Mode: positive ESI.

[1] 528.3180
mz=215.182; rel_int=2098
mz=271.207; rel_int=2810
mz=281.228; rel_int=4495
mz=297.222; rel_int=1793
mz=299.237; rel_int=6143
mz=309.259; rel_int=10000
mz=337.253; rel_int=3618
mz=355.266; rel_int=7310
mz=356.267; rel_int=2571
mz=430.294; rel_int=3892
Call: Ion formula probably C27H46NO9+. A better scan would help confirm this. RT = 260 s.
Peak assignments: m/z 355.266 C24H35O2+ | m/z 337.253 C24H33O+ | m/z 299.237 C21H31O+ | m/z 281.228 C21H29+ | m/z 271.207 C19H27O+ | m/z 215.182 C16H23+

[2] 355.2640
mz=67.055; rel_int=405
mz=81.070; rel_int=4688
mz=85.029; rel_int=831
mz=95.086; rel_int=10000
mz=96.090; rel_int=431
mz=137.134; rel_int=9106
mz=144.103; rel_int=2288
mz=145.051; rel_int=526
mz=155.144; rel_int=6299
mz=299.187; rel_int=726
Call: Ion formula probably C24H35O2+. The call may need more than this one scan. RT = 278 s.
Chance of each structure for C24H34O2 [M+H]+: CC(C)=CCC(C)=CCC(C)=CCCC1(C)CCc2cc(O)ccc2O1 (0.11) | none of these (0.89)
Peak assignments: m/z 155.144 C10H19O+ | m/z 137.134 C10H17+ | m/z 95.086 C7H11+ | m/z 85.029 C4H5O2+ | m/z 81.070 C6H9+ | m/z 67.055 C5H7+

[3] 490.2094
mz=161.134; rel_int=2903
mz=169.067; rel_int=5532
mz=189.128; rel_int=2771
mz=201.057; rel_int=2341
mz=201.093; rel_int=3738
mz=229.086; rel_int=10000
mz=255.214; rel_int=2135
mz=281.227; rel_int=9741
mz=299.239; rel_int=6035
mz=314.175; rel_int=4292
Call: Precursor loses C6H8O6 to 314.175. Low-mass fragments fit 161.134 C12H17+. Formula candidates: C25H32NO9+ (92% of fragment height). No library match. RT = 252 s

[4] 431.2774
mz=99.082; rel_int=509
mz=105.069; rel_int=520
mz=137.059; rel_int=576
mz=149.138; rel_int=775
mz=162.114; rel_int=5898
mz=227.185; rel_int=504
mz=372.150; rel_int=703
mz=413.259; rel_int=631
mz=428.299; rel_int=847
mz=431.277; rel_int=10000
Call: Ion formula probably C24H40NaO5+. Another ion of the same compound would help confirm this. RT = 271 s

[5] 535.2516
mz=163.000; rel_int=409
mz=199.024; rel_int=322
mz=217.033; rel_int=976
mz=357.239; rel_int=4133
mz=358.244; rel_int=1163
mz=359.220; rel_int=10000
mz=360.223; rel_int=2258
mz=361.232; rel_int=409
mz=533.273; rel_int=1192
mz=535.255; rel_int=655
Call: Ion C26H40NaO10+, likely [M+Na]+ of C26H40O10; structure open. RT = 268 s.
Peak assignments: m/z 535.255 C26H40NaO10+ precursor | m/z 359.220 C20H32NaO4+ | m/z 357.239 C21H34NaO3+ | m/z 217.033 C6H10NaO7+

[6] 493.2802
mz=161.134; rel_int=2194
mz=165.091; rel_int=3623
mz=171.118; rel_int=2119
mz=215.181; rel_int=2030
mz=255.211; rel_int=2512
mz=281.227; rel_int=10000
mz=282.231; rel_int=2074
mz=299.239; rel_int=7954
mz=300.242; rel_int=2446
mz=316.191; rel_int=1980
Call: Ion formula probably C27H41O8+. A better scan would help confirm this. RT = 270 s.
Peak assignments: m/z 299.239 C21H31O+ | m/z 281.227 C21H29+ | m/z 255.211 C19H27+ | m/z 215.181 C16H23+ | m/z 171.118 C13H15+ | m/z 165.091 C10H13O2+ | m/z 161.134 C12H17+

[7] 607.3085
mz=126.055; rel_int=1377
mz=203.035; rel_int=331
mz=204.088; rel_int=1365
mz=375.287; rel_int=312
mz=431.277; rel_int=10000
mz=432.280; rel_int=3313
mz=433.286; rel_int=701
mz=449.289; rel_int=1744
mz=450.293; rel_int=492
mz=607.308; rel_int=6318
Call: Tentatively Cholic acid glucuronide, CC(CCC(=O)O)C1CCC2C3C(O)CC4CC(OC5OC(C(=O)O)C(O)C(O)C5O)CCC4(C)C3CC(O)C12C or a related isomer (C30H48O11, [M+Na]+). Likely class: Steroids and steroid derivatives. Another ion of the same compound would help confirm this. RT = 273 s.
Peak assignments: m/z 607.308 C30H48NaO11+ precursor | m/z 449.289 C24H42NaO6+ | m/z 431.277 C24H40NaO5+

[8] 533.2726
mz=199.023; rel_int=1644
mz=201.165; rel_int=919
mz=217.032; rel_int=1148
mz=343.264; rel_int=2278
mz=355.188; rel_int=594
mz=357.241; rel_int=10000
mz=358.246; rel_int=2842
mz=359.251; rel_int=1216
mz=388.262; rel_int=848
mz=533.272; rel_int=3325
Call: Ion formula probably C27H42NaO9+. RT = 260 s.
Peak assignments: m/z 357.241 C21H34NaO3+ | m/z 355.188 C20H28NaO4+ | m/z 217.032 C6H10NaO7+ | m/z 201.165 C15H21+ | m/z 199.023 C6H8NaO6+

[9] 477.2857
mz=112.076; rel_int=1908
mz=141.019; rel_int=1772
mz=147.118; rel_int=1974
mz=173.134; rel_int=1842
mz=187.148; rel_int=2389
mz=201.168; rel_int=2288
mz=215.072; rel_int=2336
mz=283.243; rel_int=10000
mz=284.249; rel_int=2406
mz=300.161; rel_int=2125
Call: Low-mass fragments fit 173.134 C13H17+, 147.118 C11H15+. No confident formula. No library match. RT = 266 s

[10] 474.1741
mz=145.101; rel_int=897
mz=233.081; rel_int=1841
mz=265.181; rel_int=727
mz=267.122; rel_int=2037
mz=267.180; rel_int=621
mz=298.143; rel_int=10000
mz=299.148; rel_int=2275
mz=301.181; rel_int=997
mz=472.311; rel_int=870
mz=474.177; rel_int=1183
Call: Ion formula probably C22H29NNaO9+. Another ion of the same compound would help confirm this. RT = 226 s.
Peak assignments: m/z 474.177 C22H29NNaO9+ precursor | m/z 298.143 C16H21NNaO3+ | m/z 145.101 C11H13+

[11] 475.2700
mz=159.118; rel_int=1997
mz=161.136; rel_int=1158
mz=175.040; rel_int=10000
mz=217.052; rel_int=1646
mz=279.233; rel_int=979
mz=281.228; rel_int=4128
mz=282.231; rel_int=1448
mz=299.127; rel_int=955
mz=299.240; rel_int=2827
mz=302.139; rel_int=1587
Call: Precursor loses C6H8O6 to 299.240. Low-mass fragments fit 159.118 C12H15+. No confident formula. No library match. RT = 254 s

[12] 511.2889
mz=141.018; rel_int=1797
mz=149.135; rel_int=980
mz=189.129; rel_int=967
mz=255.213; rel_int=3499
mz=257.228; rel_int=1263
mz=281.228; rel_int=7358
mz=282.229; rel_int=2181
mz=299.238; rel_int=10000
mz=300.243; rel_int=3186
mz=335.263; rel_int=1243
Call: Tentatively 17alpha-hydroxypregnanolone glucuronide, CC(=O)C1(O)CCC2C3CCC4CC(OC5OC(C(=O)O)C(O)C(O)C5O)CCC4(C)C3CCC21C or a related isomer (C27H42O9, [M+H]+). Likely class: Steroids and steroid derivatives. RT = 268 s.
Chance of each structure for C27H42O9 [M+H]+: 17alpha-hydroxypregnanolone glucuronide, CC(=O)C1(O)CCC2C3CCC4CC(OC5OC(C(=O)O)C(O)C(O)C5O)CCC4(C)C3CCC21C (0.23) | CC12CCC(O)CC1CCC1C2CCC2(C)C(C(=O)COC3OC(C(=O)O)C(O)C(O)C3O)CCC12 (0.06) | none of these (0.71)
Peak assignments: m/z 335.263 C21H35O3+ | m/z 299.238 C21H31O+ | m/z 281.228 C21H29+ | m/z 257.228 C19H29+ | m/z 255.213 C19H27+ | m/z 189.129 C13H17O+

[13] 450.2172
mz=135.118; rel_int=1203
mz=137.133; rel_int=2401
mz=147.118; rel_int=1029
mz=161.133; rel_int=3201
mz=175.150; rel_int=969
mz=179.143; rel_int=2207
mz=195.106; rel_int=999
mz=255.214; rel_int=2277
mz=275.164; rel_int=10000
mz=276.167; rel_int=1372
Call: Low-mass fragments fit 147.118 C11H15+, 135.118 C10H15+. No confident formula. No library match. RT = 268 s

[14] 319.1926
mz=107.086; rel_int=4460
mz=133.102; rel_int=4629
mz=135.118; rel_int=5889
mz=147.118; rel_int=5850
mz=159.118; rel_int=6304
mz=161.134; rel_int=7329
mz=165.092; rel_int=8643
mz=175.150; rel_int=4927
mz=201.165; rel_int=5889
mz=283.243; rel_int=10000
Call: The ion is C19H27O4+. RT = 312 s.
Peak assignments: m/z 201.165 C15H21+ | m/z 175.150 C13H19+ | m/z 165.092 C10H13O2+ | m/z 161.134 C12H17+ | m/z 159.118 C12H15+ | m/z 147.118 C11H15+ | m/z 135.118 C10H15+ | m/z 133.102 C10H13+ | m/z 107.086 C8H11+

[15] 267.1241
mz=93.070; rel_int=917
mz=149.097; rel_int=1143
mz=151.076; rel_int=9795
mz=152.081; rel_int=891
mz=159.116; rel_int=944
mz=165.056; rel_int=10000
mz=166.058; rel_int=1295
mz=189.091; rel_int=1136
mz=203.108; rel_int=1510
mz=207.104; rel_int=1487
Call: Ion C14H19O5+, likely [M+H]+ of C14H18O5; structure open. RT = 234 s.
Peak assignments: m/z 207.104 C12H15O3+ loss of C2H4O2 | m/z 203.108 C13H15O2+ loss of CH2O2 + H2O | m/z 189.091 C12H13O2+ loss of C2H6O3 | m/z 165.056 C9H9O3+ | m/z 151.076 C9H11O2+ | m/z 149.097 C10H13O+ | m/z 93.070 C7H9+

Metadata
Organism or sample type: Homo sapiens
MS platform: maXis
Preparation in this study: Swabs extracted in 90% ethanol; samples injected in 50% MeOH with 1 uM sulfadimethoxine; C18 reversed-phase UHPLC on a Bruker maXis Impact, positive mode MS/MS.
Method: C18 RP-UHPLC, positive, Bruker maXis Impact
Clinical group: pregnant
Material: urine
Treatment: before probiotic supplement
Data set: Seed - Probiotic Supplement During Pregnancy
